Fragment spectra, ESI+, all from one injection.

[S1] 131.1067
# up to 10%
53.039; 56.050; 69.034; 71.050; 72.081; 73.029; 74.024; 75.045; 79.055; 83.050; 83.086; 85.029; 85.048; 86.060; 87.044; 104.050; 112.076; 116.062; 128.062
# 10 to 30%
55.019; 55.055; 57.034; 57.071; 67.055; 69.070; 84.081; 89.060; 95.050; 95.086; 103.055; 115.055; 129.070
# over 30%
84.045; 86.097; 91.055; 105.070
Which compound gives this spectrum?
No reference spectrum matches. Formula: undetermined. Precursor loses 2 H2O to 95.086, C3H6 to 89.060. Small ions: 89.060 C4H9O2+, 86.097 C5H12N+, 84.081 C5H10N+, 75.045 C3H7O2+, 71.050 C4H7O+, 69.070 C5H9+, 57.071 C4H9+, 57.034 C3H5O+, 55.055 C4H7+. tR 10 s.

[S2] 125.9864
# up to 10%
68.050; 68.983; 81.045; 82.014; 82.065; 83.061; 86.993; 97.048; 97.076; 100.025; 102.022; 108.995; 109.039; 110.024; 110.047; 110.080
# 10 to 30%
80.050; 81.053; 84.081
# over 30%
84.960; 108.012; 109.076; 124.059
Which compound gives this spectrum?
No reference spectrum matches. Formula: undetermined. tR 15 s.

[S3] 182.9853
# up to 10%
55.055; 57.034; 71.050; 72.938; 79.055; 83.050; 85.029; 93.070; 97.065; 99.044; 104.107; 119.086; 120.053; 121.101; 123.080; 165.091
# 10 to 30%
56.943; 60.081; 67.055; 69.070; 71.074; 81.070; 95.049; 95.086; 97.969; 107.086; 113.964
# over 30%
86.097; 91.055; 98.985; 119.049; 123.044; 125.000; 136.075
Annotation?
Likely iron adduct ion: FeC5H7N2O2+. A better scan would help confirm this. tR 14 s.

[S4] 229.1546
# up to 10%
58.066 [C3H8N+]; 59.074; 60.081 [C3H10N+]; 68.050; 71.069; 72.082; 96.081 [C6H10N+]; 112.051; 114.055 [C5H8NO2+]; 114.091 [C6H12NO+]; 116.071; 124.076 [C7H10NO+]; 143.089; 168.964; 169.985; 170.081 [C8H12NO3+ loss of C3H9N]
# 10 to 30%
70.066 [C4H8N+]; 142.086 [C7H12NO2+ loss of C4H9NO]
# over 30%
229.154 [C11H21N2O3+ (precursor)]
Annotation?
[M]+ of C11H21N2O3; best candidate, uncertain: Tmap, CC(C(=O)N1CCCC1C(=O)[O-])[N+](C)(C)C. Class: Carboxylic acids and derivatives. tR 16 s.
Ranked candidates for C11H20N2O3 [M]+: Tmap, CC(C(=O)N1CCCC1C(=O)[O-])[N+](C)(C)C 0.70; something else 0.30

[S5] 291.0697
# up to 10%
118.086; 136.048; 142.948; 154.059; 160.032; 170.033; 175.002 [C7H4NaO4+]; 180.904
# 10 to 30%
169.986; 291.070 [C10H12N4NaO5+ (precursor)]
# over 30%
159.028 [C5H4N4NaO+]
What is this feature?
[M+Na]+ of C10H12N4O5, probably Inosine, O=c1nc[nH]c2c1ncn2C1OC(CO)C(O)C1O. Class: Purine nucleosides. tR 16 s.
Ranked candidates for C10H12N4O5 [M+Na]+: Inosine, O=c1nc[nH]c2c1ncn2C1OC(CO)C(O)C1O 0.73; Allopurinol riboside, OCC1OC(n2ncc3c(O)ncnc32)C(O)C1O 0.04; something else 0.23

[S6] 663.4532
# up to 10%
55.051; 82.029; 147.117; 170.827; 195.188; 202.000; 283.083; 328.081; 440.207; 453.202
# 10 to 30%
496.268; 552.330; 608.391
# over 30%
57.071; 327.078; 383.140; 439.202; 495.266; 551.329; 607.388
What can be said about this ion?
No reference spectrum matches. Formula: undetermined. Small ions: 147.117 C11H15+, 82.029 C4H4NO+, 57.071 C4H9+. tR 11 s.

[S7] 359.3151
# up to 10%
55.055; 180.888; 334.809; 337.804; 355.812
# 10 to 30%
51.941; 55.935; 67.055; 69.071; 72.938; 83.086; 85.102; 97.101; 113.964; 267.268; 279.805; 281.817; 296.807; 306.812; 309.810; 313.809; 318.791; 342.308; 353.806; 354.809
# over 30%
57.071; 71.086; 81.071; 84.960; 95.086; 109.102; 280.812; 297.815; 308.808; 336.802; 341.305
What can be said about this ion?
Composition C21H43O4+; not identified further. Some main peaks are unassigned, so the spectrum may be mixed. tR 13 s.

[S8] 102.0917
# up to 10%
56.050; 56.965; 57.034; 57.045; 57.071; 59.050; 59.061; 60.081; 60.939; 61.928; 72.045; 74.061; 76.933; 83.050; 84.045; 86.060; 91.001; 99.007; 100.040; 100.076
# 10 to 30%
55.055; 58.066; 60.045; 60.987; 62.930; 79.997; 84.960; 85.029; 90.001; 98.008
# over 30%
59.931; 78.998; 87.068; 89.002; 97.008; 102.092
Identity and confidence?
Best ion formula, uncertain: C5H12NO+. Possibly formed in the source. Some main peaks are unassigned, so the spectrum may be mixed. tR 13 s.

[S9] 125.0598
# up to 10%
71.050 [C4H7O+ loss of C3H2O]; 80.058; 81.034 [C5H5O+ loss of C2H4O]; 83.086; 84.045; 85.029 [C4H5O2+ loss of C3H4]; 85.065; 91.055; 95.086; 98.060; 106.029; 107.049 [C7H7O+ loss of H2O]; 109.065; 109.101; 123.081
# 10 to 30%
53.039 [C4H5+ loss of C3H4O2]; 55.019 [C3H3O+ loss of C4H6O]; 57.034 [C3H5O+ loss of C4H4O]; 57.071; 69.034 [C4H5O+ loss of C3H4O]; 80.050; 82.074; 95.050 [C6H7O+ loss of CH2O]; 96.045; 97.029 [C5H5O2+ loss of C2H4]; 97.065 [C6H9O+ loss of CO]; 107.086; 123.117; 125.060 [C7H9O2+ (precursor)]
# over 30%
55.055 [C4H7+ loss of C3H2O2]; 67.055 [C5H7+ loss of C2H2O2]; 69.070 [C5H9+ loss of C2O2]; 79.055 [C6H7+ loss of CH2O2]; 81.070 [C6H9+ loss of CO2]; 83.050 [C5H7O+ loss of C2H2O]; 123.055
Annotation?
C7H9O2+; most likely C7H8O2 as [M+H]+. No structure assigned. tR 11 s.
Ranked candidates for C7H8O2 [M+H]+: Gastrodigenin, OCc1ccc(O)cc1 0.08; Methylhydroquinone, Cc1cc(O)ccc1O 0.07; 3-hydroxybenzyl alcohol, OCc1cccc(O)c1 0.04; Salicyl alcohol, OCc1ccccc1O 0.03; something else 0.78

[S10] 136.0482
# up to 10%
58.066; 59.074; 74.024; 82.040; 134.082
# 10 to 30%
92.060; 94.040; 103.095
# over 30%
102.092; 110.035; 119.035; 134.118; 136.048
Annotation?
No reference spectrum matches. Formula: undetermined. Precursor loses CO2 to 92.060. Small ions: 94.040 C4H4N3+. tR 16 s.

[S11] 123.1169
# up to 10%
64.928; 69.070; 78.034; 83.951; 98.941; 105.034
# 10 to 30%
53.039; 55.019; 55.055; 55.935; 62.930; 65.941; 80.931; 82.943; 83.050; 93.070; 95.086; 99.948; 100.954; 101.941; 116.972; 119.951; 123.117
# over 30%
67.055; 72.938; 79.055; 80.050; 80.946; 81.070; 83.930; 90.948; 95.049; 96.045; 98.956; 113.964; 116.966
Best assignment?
Composition C9H15+; not identified further. A better scan would help confirm this. Some main peaks are unassigned, so the spectrum may be mixed. tR 13 s.

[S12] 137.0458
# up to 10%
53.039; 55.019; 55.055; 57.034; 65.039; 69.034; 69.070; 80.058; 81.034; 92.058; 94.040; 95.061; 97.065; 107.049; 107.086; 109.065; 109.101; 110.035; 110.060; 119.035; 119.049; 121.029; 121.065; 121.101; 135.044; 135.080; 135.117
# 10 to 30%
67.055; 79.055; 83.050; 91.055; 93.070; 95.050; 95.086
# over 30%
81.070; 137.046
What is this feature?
Composition C5H5N4O+; not identified further. Some main peaks are unassigned, so the spectrum may be mixed. tR 12 s.

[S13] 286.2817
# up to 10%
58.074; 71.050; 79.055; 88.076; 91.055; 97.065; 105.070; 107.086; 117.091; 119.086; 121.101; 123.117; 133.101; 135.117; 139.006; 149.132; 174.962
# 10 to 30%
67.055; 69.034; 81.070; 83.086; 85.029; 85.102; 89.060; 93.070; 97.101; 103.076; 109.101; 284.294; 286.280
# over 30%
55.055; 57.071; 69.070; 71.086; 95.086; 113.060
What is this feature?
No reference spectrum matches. Formula: undetermined. Small ions: 85.102 C6H13+, 85.029 C4H5O2+, 83.086 C6H11+, 81.070 C6H9+, 79.055 C6H7+, 71.086 C5H11+, 71.050 C4H7O+, 69.070 C5H9+, 69.034 C4H5O+, 67.055 C5H7+, 57.071 C4H9+, 55.055 C4H7+. tR 9 s.

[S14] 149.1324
# up to 10%
53.039 [C4H5+ loss of C7H12]; 55.019; 55.055 [C4H7+ loss of C7H10]; 69.070 [C5H9+ loss of C6H8]; 92.050; 103.055; 105.034; 109.065; 109.101 [C8H13+ loss of C3H4]; 111.045; 119.086; 120.045; 121.065; 121.101 [C9H13+ loss of C2H4]; 122.032; 123.081; 131.086; 133.065; 133.101 [C10H13+ loss of CH4]
# 10 to 30%
67.055 [C5H7+ loss of C6H10]; 81.034; 91.055 [C7H7+ loss of C4H10]; 93.034; 95.049; 95.086 [C7H11+ loss of C4H6]; 107.049; 107.086 [C8H11+ loss of C3H6]; 121.040; 130.029; 149.133 [C11H17+ (precursor)]
# over 30%
65.039 [C5H5+ loss of C6H12]; 79.055 [C6H7+ loss of C5H10]; 81.070 [C6H9+ loss of C5H8]; 93.070 [C7H9+ loss of C4H8]; 105.070 [C8H9+ loss of C3H8]; 121.029
Annotation?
Composition C11H17+; not identified further. tR 11 s.

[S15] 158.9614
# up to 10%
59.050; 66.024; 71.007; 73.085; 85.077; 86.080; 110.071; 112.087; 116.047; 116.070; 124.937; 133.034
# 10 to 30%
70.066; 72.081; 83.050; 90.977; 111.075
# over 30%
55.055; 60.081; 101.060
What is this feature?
Reads as inorganic or metal-containing ion. A better scan would help confirm this. tR 14 s.

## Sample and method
Organism: Mus musculus
Instrument: Q Exactive
Run details: treatment: carnitine; latitude and longitude as deposited: 35.19 N, 97.44 W; extract: methanol-water (1:1); material: heart slices; method: C8 column, positive mode, Q Exactive
Dataset: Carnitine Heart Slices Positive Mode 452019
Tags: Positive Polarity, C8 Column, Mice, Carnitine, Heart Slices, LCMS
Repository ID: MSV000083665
